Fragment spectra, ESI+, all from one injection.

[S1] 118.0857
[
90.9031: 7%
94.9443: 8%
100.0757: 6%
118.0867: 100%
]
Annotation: Tentative composition C5H12NO2+. RT = 11.7 min

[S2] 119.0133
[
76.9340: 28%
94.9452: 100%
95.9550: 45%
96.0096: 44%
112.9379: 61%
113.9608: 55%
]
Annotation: Likely inorganic or metal-containing ion. RT = 11.6 min

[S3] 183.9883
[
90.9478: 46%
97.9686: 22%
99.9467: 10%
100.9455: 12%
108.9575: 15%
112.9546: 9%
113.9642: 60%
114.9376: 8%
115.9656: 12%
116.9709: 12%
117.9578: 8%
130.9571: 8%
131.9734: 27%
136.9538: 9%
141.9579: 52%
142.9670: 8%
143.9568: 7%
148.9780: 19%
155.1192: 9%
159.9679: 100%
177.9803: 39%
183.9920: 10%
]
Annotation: Likely inorganic or metal-containing ion. RT = 10.7 min

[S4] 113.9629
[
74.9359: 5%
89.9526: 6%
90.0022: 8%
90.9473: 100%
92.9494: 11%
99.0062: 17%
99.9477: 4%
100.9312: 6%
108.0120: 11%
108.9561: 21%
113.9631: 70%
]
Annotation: Likely inorganic or metal-containing ion. RT = 11.6 min

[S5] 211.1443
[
82.0638: 11% = C5H8N+
86.0972: 16% = C5H12N+
98.0600: 16% = C5H8NO+
110.0583: 7% = C6H8NO+
114.0911: 5% = C6H12NO+ loss of C5H7NO
138.1248: 14%
154.0798: 7%
166.1264: 3%
168.0723: 6%
183.1505: 10% = C10H19N2O+ loss of CO
184.1579: 7%
195.1034: 4%
209.1388: 5%
211.1430: 100%
]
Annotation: C11H19N2O2+; most likely C11H18N2O2 as [M+H]+. No structure assigned. RT = 11.9 min.
Possible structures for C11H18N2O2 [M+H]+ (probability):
  Cyclo(proline-leucine), CC(C)CC1NC(=O)C2CCCN2C1=O (30%)
  CCCCC1NC(=O)C2CCCN2C1=O (14%)
  not listed (56%)

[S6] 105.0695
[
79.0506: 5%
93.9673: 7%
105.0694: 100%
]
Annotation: Ion formula C8H9+; adduct and structure open. This scan alone may not settle the call. RT = 11.7 min

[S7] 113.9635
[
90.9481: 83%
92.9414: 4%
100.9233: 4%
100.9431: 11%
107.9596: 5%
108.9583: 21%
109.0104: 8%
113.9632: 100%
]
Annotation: Likely inorganic or metal-containing ion. RT = 11.2 min

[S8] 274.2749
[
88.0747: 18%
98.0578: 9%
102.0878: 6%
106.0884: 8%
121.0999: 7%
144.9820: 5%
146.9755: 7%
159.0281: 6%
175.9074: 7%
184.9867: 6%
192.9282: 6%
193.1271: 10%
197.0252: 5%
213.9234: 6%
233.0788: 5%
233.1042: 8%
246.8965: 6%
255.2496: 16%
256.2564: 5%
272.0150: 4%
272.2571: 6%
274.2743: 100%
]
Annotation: Tentative composition C16H36NO2+. RT = 11.5 min

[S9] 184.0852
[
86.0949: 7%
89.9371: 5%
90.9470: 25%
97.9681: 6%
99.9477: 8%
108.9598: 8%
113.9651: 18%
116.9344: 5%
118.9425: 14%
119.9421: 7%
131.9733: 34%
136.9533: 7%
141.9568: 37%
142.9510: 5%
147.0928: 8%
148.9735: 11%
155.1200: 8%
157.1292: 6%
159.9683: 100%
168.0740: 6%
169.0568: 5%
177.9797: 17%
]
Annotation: Likely inorganic or metal-containing ion. This scan alone may not settle the call. RT = 11.1 min

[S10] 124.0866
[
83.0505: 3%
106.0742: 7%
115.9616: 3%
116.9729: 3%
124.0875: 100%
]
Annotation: Ion formula C6H10N3+; adduct and structure open. This scan alone may not settle the call. RT = 11.9 min

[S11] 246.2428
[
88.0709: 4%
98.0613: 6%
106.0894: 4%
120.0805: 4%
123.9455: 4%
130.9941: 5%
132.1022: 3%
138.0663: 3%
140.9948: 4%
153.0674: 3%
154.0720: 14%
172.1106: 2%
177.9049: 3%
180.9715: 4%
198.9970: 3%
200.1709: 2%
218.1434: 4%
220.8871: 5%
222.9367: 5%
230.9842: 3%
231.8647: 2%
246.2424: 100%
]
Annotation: Tentative composition C14H32NO2+. This scan alone may not settle the call. RT = 11.4 min

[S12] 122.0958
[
79.0548: 5% = C6H7+ loss of C2H5N
83.0599: 4%
93.9544: 6%
100.0003: 8%
103.0545: 8%
105.0692: 100% = C8H9+ loss of NH3
105.0998: 5%
107.0102: 5%
119.9553: 5%
122.0963: 34% = precursor
]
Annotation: Ion formula C8H12N+; adduct and structure open. This scan alone may not settle the call. RT = 12.2 min

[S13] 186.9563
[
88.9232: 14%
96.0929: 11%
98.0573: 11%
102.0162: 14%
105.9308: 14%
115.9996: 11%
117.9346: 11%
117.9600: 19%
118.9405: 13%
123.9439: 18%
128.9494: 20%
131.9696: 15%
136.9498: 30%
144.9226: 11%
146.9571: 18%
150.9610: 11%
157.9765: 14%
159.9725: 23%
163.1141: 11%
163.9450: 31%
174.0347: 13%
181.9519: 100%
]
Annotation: Tentative composition C4H5Cl2O4+. This scan alone may not settle the call. Much of the strong signal is not assigned to this ion. RT = 10.7 min

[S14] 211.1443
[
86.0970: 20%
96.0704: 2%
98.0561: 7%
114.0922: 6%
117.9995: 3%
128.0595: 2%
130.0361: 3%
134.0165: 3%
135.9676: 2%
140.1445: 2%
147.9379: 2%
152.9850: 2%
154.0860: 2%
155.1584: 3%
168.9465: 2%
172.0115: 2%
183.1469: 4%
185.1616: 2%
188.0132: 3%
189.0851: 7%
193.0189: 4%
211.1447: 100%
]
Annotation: C11H19N2O2+; most likely C11H18N2O2 as [M+H]+. No structure assigned. RT = 12.4 min

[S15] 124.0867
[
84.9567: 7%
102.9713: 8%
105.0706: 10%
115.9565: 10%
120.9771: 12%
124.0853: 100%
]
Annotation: Tentative composition C6H10N3+. This scan alone may not settle the call. RT = 12.3 min

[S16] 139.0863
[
94.0644: 4% = C6H8N+ loss of CH3NO
96.0658: 5%
104.9464: 4%
107.0564: 2%
108.0706: 4%
109.0751: 20% = C6H9N2+ loss of CH2O
110.0568: 3%
111.0776: 4%
111.9668: 6%
114.9711: 3%
116.9566: 3%
120.0608: 5%
121.0360: 3%
121.0751: 32% = C7H9N2+ loss of H2O
122.0609: 3% = C7H8NO+ loss of NH3
129.9811: 5%
139.0855: 100% = precursor
]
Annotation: C7H11N2O+; most likely C7H10N2O as [M+H]+. No structure assigned. RT = 10.9 min.
Possible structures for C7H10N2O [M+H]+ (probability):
  2-(2-methylidene-1H-pyrazin-3-yl)ethanol, C=C1NC=CN=C1CCO (5%)
  (3-amino-5-methyl-4-pyridinyl)methanol, Cc1cncc(N)c1CO (5%)
  2-(6-methylpyrazin-2-yl)ethanol, Cc1cncc(CCO)n1 (5%)
  not listed (85%)

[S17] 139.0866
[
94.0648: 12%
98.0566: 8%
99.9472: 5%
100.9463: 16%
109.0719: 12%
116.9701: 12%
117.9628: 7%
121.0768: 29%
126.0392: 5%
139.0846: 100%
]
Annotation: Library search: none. Formula: undetermined. Neutral losses: H2O to 121.0768, CH3NO to 94.0648. RT = 11.4 min

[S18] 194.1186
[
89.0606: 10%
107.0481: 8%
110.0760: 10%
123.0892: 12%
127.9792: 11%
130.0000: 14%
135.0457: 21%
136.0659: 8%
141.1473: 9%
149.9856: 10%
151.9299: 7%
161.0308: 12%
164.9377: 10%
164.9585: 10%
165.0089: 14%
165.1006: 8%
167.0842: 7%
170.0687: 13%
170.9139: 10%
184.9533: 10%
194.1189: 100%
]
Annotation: Tentative composition C11H16NO2+. This scan alone may not settle the call. Much of the strong signal is not assigned to this ion. RT = 11.0 min

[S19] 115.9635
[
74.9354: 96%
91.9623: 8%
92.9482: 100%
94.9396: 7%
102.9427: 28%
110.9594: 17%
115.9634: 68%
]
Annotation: Likely inorganic or metal-containing ion. RT = 12.1 min

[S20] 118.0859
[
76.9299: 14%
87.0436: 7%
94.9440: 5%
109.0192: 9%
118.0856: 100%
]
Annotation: Ion formula C5H12NO2+; adduct and structure open. This scan alone may not settle the call. RT = 12.3 min

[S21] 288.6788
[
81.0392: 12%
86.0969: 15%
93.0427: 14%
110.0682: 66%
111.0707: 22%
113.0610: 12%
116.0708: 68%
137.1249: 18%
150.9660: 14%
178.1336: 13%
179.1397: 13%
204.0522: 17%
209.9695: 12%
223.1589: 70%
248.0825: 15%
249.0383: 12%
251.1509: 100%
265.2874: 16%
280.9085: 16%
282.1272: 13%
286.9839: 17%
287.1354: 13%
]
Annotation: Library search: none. Formula: undetermined. By mass alone: 86.0969 C5H12N+. Commonly read as 86.0969 (leucine or isoleucine immonium), though other structures fit. RT = 11.2 min

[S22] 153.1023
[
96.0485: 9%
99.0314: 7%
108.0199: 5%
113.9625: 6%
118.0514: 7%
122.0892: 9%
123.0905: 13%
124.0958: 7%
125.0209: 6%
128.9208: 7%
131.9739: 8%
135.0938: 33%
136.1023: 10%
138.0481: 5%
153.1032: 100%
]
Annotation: Ion formula C8H13N2O+; adduct and structure open. This scan alone may not settle the call. RT = 11.1 min

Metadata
MS platform: maXis 4G
Run type: blank
Project: AMG Bloom Attack
Repository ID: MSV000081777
